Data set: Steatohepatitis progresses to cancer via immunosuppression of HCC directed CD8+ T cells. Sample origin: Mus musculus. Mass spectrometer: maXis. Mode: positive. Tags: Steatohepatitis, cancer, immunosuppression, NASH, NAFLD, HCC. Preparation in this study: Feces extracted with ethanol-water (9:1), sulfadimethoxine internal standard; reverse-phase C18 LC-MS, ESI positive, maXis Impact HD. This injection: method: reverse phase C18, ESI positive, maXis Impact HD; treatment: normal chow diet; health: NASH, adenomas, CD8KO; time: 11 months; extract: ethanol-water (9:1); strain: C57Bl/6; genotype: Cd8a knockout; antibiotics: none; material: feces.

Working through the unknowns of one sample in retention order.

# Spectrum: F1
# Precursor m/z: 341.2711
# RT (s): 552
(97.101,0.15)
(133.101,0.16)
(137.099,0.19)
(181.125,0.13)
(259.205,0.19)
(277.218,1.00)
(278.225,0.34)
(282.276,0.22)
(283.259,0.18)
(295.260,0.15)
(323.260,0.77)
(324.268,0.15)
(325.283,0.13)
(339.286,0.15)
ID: Ion formula probably C20H37O4+. Confidence 0.77.
Peaks:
m/z 97.101 C7H13+
m/z 133.101 C10H13+
m/z 277.218 C18H29O2+ (C2H8O2 lost)
m/z 323.260 C20H35O3+ (H2O lost)

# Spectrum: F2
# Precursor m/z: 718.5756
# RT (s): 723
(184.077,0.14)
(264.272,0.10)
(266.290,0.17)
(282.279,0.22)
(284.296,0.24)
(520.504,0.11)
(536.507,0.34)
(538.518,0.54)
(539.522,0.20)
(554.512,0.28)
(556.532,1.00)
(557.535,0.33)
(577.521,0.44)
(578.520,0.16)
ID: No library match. Formula candidates: C40H81NO7P+ 0.81. If right, neutral C40H80NO7P, [M+H]+. Under C40H81NO7P+: assigned ions: 578.520 C36H68NO4+, 577.521 C37H69O4+, 556.532 C34H70NO4+, 536.507 C34H66NO3+, 284.296 C18H38NO+, 282.279 C18H36NO+, 264.272 C18H34N+, 184.077 C12H10NO+.

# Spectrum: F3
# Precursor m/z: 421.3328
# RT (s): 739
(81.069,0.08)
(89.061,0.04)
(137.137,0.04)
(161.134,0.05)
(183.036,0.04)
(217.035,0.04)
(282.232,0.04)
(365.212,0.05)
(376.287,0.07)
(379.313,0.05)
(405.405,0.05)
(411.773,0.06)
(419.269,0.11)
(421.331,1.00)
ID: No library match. Formula: undetermined. Small ions: 161.134 C12H17+, 89.061 C4H9O2+.

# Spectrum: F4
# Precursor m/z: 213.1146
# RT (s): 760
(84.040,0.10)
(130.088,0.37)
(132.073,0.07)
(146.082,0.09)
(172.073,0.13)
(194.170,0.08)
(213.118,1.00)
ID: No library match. Formula: undetermined.

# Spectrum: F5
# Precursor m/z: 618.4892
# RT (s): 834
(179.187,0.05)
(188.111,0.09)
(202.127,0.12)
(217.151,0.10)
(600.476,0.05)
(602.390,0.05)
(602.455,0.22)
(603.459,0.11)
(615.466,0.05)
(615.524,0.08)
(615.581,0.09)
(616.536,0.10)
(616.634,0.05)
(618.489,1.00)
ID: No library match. Formula: undetermined.

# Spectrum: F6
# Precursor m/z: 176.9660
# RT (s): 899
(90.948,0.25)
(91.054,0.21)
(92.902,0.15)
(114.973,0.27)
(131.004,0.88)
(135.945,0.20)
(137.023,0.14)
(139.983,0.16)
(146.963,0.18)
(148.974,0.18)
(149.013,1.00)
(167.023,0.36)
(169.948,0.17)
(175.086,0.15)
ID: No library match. Formula: undetermined.
